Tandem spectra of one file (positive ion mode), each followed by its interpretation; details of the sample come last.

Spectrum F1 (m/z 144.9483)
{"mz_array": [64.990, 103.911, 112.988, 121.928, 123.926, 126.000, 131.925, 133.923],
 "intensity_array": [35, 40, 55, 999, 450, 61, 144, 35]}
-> Reads as inorganic or metal-containing ion. Estimated probability 0.80. RT 5.4 min.

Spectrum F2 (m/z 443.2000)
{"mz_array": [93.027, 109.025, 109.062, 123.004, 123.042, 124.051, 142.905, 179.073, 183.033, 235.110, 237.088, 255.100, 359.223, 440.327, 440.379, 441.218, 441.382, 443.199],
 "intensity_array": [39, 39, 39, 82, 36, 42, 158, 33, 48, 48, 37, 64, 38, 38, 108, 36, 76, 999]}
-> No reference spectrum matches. No formula scored well. Low-mass fragments fit 124.051 C5H6N3O+. RT 5.3 min.

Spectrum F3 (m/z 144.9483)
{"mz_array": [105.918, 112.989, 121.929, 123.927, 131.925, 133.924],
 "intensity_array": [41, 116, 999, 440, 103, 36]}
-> Reads as inorganic or metal-containing ion. Estimated probability 0.80. RT 5.2 min.

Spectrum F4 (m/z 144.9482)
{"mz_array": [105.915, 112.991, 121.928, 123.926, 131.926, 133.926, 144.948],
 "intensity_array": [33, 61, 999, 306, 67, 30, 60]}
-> Reads as inorganic or metal-containing ion. Estimated probability 0.80. RT 5.3 min.

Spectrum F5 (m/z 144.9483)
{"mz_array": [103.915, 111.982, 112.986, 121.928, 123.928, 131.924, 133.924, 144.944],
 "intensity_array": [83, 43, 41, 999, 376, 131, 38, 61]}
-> Reads as inorganic or metal-containing ion. Estimated probability 0.80. RT 5.4 min.

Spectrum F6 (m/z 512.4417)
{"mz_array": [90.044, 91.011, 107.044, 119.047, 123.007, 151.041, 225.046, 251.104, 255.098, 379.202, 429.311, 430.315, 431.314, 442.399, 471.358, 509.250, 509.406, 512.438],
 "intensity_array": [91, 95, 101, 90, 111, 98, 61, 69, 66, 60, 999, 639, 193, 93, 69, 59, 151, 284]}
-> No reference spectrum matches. No formula scored well. RT 5.4 min.

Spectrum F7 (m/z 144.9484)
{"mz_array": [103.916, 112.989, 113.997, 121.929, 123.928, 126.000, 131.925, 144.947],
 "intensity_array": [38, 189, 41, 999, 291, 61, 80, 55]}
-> Reads as inorganic or metal-containing ion. Estimated probability 0.80. RT 5.2 min.

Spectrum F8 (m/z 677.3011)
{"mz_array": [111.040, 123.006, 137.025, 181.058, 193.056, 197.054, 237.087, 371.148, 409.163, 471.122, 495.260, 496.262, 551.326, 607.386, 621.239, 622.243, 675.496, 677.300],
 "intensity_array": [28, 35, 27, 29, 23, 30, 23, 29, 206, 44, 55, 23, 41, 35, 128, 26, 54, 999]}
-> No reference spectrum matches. No formula scored well. Losses from the precursor: C4H8 to 621.239. RT 5.4 min.

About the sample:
Organism: Pseudo-nitzschia multistriata
Acquired on: impact HD
Extract: methanol; C18 solid phase extraction
Material: culture supernatant (exometabolome)
Data set: Pseudo-nitzschia multistriata
